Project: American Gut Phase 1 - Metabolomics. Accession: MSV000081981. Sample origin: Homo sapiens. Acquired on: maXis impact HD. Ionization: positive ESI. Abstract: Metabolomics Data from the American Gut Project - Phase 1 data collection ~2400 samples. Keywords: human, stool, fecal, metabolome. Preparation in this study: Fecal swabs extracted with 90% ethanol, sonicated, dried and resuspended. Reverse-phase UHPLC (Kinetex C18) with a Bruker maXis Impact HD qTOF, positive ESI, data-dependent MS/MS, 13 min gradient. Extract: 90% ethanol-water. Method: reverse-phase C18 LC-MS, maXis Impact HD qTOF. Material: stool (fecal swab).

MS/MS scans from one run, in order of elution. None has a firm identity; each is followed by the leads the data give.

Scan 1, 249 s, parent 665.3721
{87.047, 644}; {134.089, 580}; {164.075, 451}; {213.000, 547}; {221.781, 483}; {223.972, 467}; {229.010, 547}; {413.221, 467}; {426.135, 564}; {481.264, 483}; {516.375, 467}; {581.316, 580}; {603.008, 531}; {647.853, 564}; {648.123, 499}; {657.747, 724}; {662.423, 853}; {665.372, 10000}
Composition C30H58NaO14+; not identified further. This ion alone may not settle the call.

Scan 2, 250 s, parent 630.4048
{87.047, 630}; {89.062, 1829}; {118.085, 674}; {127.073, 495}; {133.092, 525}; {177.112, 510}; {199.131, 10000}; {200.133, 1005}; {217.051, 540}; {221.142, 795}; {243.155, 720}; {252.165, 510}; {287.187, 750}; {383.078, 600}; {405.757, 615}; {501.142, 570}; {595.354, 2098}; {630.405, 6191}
Ion formula probably C29H60NO13+. This scan alone may not settle the call. Some main peaks are unassigned, so the spectrum may be mixed.

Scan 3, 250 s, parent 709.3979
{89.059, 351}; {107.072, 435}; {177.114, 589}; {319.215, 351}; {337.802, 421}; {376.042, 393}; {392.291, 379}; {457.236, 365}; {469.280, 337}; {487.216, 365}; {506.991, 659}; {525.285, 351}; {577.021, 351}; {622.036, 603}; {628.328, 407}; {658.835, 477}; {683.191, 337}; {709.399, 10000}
Ion formula probably C32H62NaO15+. This ion alone may not settle the call.

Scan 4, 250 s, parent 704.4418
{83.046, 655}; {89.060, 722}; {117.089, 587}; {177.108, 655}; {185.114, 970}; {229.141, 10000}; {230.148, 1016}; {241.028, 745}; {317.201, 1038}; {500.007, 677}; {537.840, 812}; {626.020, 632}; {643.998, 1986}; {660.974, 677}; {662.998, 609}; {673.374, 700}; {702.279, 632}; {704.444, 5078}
Composition C32H66NO15+; not identified further. This scan alone may not settle the call. Some main peaks are unassigned, so the spectrum may be mixed.

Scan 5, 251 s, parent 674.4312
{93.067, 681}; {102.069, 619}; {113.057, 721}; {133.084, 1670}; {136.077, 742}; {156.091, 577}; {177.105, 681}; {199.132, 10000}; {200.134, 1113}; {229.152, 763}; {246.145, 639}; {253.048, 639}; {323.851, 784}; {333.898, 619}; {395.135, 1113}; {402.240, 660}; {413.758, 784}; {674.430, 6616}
Ion C31H64NO14+, likely [M+NH4]+ of C31H60O14; structure open. This scan alone may not settle the call.
Peak assignments: m/z 674.430 C31H64NO14+ precursor | m/z 253.048 C15H9O4+ | m/z 199.132 C11H19O3+

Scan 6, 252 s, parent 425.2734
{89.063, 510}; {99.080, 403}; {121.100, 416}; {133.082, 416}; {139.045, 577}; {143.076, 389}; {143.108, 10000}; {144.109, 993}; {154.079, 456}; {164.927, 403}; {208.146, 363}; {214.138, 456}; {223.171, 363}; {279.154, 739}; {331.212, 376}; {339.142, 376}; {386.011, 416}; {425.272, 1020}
Ion formula probably C20H41O9+. This scan alone may not settle the call.

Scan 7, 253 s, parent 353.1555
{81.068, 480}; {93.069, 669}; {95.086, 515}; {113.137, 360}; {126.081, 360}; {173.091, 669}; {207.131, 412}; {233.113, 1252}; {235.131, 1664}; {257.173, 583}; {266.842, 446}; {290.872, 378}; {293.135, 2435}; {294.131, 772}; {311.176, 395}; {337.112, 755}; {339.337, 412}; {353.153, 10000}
Precursor loses C2H4O2 to 293.135, C6H12O6 to 173.091. Fragments with one fitting formula: 173.091 C7H13N2O3+, 95.086 C7H11+, 93.069 C7H9+.

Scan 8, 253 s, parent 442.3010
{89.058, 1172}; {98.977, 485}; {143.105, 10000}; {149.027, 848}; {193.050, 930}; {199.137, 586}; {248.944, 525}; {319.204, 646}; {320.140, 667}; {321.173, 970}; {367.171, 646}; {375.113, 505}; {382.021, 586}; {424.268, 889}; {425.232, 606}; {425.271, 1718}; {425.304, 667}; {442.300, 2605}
Likely CCCCCC(=O)OCCOCCOCCOCCOCCOCCOCCO (C20H40O9, [M+NH4]+). Likely class: Fatty Acyls. This scan alone may not settle the call.
Candidates for C20H40O9 [M+NH4]+, with the chance of each: 0.70 CCCCCC(=O)OCCOCCOCCOCCOCCOCCOCCO | 0.30 none of these
Peak assignments: m/z 442.300 C20H44NO9+ precursor | m/z 425.271 C20H41O9+ loss of NH3 | m/z 193.050 C10H9O4+ | m/z 143.105 C8H15O2+ from *CCOC(=O)CCCCC

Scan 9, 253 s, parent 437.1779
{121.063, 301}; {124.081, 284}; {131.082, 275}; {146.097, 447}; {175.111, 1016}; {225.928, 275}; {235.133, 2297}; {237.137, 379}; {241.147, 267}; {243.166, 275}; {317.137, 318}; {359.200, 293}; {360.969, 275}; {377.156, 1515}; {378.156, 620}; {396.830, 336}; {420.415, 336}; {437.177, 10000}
Ion formula probably C20H30NaO9+.

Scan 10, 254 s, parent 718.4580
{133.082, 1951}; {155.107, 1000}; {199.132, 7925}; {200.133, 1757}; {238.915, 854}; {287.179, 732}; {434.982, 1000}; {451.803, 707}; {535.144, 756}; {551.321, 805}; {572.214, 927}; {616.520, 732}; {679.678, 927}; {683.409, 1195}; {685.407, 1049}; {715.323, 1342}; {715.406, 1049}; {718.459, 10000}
Ion formula probably C33H68NO15+. This scan alone may not settle the call.

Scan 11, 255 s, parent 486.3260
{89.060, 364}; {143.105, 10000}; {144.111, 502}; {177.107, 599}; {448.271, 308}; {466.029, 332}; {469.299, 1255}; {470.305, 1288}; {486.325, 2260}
Ion formula probably C22H48NO10+. This ion alone may not settle the call.
Peak assignments: m/z 486.325 C22H48NO10+ precursor | m/z 469.299 C22H45O10+ loss of NH3 | m/z 143.105 C8H15O2+

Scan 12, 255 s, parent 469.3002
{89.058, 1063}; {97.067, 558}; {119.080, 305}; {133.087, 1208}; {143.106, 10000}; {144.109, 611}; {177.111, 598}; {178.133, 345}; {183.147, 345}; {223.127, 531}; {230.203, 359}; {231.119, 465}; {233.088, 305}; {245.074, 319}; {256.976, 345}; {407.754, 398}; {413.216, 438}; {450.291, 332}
Composition C22H45O10+; not identified further. This scan alone may not settle the call.
Peak assignments: m/z 143.106 C8H15O2+

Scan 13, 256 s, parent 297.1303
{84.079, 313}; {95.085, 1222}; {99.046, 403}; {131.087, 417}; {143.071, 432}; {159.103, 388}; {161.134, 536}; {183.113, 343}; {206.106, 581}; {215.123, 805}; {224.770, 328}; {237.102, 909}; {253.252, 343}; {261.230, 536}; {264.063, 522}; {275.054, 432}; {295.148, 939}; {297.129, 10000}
Fragments with one fitting formula: 143.071 C7H11O3+, 95.085 C7H11+.

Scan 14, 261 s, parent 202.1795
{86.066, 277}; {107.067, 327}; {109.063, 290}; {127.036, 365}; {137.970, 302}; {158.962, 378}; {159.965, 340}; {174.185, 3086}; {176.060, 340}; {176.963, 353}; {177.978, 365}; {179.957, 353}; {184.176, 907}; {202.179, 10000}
Ion formula probably C11H24NO2+.

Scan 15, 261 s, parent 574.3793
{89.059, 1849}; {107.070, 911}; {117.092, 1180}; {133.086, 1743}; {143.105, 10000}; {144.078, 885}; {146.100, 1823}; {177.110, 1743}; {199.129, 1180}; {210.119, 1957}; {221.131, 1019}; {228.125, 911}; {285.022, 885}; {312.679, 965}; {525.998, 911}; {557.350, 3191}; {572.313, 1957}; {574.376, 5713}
Ion formula probably C26H56NO12+. Some main peaks are unassigned, so the spectrum may be mixed.

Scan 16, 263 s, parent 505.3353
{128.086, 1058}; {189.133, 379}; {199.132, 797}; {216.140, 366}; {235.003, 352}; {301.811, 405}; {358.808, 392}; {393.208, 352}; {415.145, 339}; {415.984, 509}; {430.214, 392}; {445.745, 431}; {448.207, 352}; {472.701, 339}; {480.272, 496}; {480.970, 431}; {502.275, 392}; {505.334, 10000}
Ion formula probably C24H50NaO9+. This ion alone may not settle the call.

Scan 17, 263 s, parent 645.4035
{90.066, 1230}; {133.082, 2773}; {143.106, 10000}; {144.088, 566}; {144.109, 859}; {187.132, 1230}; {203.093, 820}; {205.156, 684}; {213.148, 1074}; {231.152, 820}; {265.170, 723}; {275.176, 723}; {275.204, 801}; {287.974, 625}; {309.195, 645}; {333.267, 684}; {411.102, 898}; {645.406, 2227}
Ion formula probably C30H61O14+.
Peak assignments: m/z 645.406 C30H61O14+ precursor | m/z 213.148 C12H21O3+ | m/z 187.132 C10H19O3+ | m/z 143.106 C8H15O2+

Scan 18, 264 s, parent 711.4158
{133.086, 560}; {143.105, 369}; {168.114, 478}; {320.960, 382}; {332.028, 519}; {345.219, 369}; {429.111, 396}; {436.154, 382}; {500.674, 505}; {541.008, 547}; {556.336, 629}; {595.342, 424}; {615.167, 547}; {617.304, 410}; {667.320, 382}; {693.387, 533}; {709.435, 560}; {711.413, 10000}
Ion formula probably C32H64NaO15+. This ion alone may not settle the call.

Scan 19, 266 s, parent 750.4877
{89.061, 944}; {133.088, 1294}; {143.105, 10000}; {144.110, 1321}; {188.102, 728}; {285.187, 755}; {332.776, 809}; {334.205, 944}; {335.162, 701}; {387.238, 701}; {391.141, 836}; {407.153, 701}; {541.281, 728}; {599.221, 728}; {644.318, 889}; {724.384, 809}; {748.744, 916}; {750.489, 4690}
Ion formula probably C34H72NO16+. This scan alone may not settle the call.

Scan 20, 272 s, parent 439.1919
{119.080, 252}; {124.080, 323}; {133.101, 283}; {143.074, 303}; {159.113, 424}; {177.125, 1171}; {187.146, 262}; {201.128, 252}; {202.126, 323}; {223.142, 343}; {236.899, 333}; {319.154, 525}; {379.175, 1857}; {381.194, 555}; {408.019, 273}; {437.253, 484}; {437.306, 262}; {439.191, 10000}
Composition C20H32NaO9+; not identified further. This scan alone may not settle the call.

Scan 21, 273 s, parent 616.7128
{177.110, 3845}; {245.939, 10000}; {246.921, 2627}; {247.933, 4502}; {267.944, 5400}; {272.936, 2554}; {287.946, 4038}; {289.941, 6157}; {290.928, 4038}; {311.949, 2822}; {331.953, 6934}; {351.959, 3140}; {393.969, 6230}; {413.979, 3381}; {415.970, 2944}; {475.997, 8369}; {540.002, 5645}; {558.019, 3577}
Likely inorganic or metal-containing ion.

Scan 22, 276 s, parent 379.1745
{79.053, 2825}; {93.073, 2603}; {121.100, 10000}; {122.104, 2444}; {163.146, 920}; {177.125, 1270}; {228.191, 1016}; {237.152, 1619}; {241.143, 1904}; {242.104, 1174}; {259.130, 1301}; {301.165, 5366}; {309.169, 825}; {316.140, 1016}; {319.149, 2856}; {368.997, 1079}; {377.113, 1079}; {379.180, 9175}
Fragments with one fitting formula: 79.053 C6H7+.

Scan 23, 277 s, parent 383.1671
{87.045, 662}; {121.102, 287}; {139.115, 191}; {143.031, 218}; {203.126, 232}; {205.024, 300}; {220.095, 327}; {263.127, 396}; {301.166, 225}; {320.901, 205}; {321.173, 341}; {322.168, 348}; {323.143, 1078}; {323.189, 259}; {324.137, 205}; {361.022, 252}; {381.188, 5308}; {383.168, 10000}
Ion formula probably C17H28NaO8+. This scan alone may not settle the call.

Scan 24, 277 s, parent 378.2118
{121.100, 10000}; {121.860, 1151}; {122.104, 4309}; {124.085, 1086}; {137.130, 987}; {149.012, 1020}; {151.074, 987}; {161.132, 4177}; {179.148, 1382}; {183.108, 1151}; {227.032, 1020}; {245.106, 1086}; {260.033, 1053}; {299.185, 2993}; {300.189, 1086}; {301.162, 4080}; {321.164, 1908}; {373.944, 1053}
Ion formula probably C17H32NO8+.
Peak assignments: m/z 301.162 C15H25O6+ loss of C2H7NO2 | m/z 299.185 C16H27O5+ loss of CH5NO3 | m/z 161.132 C12H17+ | m/z 121.100 C9H13+

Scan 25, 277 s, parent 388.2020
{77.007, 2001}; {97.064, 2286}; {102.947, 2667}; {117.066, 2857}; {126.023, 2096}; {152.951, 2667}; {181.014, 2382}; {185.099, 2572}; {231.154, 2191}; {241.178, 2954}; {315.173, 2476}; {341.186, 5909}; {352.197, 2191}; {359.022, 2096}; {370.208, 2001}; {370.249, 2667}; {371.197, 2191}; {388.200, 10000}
Ion formula probably C24H26N3O2+.
